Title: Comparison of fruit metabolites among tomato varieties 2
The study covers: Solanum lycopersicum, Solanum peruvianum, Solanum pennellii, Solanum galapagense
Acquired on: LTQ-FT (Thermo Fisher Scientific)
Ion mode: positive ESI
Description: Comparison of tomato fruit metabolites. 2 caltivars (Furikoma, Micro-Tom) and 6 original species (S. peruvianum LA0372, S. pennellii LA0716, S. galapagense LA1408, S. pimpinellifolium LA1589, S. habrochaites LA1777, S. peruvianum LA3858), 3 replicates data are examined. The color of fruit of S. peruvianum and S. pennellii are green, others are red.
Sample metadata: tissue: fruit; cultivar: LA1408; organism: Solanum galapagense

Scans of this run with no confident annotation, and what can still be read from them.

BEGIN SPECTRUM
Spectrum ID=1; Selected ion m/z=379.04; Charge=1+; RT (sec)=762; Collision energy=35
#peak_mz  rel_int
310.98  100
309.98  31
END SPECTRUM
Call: Likely inorganic or metal-containing ion. This scan alone may not settle the call. (p = 0.78)

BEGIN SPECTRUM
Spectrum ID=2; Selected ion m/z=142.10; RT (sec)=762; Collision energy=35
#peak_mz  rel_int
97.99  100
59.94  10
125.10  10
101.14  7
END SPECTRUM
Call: Tentative composition C6H12N3O+. This scan alone may not settle the call.

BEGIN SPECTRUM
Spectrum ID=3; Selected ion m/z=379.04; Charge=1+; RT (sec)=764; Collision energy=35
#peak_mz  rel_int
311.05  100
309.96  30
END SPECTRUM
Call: Likely inorganic or metal-containing ion. This scan alone may not settle the call. (p = 0.78)

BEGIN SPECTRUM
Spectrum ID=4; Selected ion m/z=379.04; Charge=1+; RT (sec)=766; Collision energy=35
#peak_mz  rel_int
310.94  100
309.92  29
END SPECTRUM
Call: Likely inorganic or metal-containing ion. This scan alone may not settle the call. (p = 0.78)

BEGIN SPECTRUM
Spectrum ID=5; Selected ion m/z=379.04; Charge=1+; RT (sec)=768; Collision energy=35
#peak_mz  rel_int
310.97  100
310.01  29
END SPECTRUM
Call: Likely inorganic or metal-containing ion. This scan alone may not settle the call. (p = 0.78)

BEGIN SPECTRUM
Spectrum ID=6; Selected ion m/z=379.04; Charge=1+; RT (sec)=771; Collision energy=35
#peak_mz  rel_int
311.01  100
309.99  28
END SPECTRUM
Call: Likely inorganic or metal-containing ion. This scan alone may not settle the call. (p = 0.78)

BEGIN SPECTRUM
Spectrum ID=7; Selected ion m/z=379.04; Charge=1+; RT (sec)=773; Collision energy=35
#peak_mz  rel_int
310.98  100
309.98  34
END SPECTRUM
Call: Likely inorganic or metal-containing ion. This scan alone may not settle the call. (p = 0.78)

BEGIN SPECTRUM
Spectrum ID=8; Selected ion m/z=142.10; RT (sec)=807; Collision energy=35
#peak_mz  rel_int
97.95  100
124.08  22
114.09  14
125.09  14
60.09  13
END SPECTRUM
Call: Tentative composition C6H12N3O+. This scan alone may not settle the call.

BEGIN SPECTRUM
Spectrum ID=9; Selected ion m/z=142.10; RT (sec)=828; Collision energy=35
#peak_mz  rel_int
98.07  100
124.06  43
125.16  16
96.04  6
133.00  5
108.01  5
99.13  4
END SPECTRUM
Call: C6H12N3O+; most likely C6H11N3O as [M+H]+. No structure assigned. This scan alone may not settle the call. (p = 0.85).
Candidates for C6H11N3O [M+H]+, with the chance of each: Histidinol, NC(CO)Cc1c[nH]cn1 (0.09); 2-(5-amino-3-methylpyrazol-1-yl)ethanol, Cc1cc(N)n(CCO)n1 (0.03); not listed (0.88)

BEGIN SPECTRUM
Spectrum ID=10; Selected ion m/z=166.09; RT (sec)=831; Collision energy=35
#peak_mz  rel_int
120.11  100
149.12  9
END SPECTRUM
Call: Tentative composition C9H12NO2+.

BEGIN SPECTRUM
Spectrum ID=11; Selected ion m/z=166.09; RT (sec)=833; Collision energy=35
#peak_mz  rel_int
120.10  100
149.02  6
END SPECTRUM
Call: Tentative composition C9H12NO2+.

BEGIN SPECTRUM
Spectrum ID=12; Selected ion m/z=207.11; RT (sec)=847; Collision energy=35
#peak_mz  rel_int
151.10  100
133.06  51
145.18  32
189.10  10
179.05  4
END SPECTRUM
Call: Tentative composition C11H15N2O2+. This ion alone may not settle the call.

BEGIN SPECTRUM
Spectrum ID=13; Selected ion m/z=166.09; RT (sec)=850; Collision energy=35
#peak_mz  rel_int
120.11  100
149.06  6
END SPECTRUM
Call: Tentative composition C9H12NO2+. This scan alone may not settle the call.

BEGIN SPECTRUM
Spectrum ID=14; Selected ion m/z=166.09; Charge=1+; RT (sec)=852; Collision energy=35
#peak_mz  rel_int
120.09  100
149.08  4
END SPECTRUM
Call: Composition C9H12NO2+; not identified further. This scan alone may not settle the call.

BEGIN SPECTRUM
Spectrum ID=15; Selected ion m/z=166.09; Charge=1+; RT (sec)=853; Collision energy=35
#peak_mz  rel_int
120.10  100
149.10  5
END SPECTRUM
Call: Tentative composition C9H12NO2+.

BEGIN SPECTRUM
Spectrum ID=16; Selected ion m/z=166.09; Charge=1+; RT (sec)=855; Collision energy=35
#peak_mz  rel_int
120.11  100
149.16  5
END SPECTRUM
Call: Tentative composition C9H12NO2+. This scan alone may not settle the call.

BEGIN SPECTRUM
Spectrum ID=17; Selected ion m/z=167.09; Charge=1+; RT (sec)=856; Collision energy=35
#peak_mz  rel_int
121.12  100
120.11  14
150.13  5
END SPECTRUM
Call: Tentative composition C9H12NO2+. The selected precursor is its M+1 isotope peak.

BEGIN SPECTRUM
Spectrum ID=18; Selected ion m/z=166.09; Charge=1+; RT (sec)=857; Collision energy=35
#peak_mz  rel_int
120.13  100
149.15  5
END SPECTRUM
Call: Tentative composition C9H12NO2+. This scan alone may not settle the call.

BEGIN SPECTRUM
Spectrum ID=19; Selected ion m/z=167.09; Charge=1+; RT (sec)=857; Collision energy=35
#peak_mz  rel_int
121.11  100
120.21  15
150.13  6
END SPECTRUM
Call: Tentative composition C9H12NO2+. The selected precursor is its M+1 isotope peak.
